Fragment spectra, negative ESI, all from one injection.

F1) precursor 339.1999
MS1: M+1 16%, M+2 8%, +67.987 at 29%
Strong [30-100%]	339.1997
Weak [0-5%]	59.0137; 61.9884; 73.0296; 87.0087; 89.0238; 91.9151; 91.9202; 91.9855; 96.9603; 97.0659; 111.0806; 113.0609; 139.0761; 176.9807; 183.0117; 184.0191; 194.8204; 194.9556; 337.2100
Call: Tentative composition C19H31O3S-. (p = 0.66). It comes off at 13.6 min. Energy setting: 30.

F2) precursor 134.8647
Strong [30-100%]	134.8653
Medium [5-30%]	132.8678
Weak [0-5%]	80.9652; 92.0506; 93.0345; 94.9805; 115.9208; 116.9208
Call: Reads as inorganic or metal-containing ion. (p = 0.80). It comes off at 13.7 min. Energy setting: 30.

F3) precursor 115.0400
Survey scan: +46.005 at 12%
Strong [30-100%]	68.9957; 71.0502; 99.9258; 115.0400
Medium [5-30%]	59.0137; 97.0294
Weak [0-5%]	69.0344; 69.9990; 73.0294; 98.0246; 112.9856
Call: Neutral losses: CO2 to 71.0502. Ion C5H7O3-, likely [M-H]- of C5H8O3; structure open. It comes off at 13.7 min. Energy setting: 30.

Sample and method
Organism or sample type: Homo sapiens
MS platform: Thermo Q Exactive Orbitrap
This injection: clinical group: healthy control; material: blood serum; chromatography: Reversed phase; ACQUITY UPLC BEH C18 (50 x 2.1 mm, 1.7 µm); treatment: C; sample source: Blood serum
Study: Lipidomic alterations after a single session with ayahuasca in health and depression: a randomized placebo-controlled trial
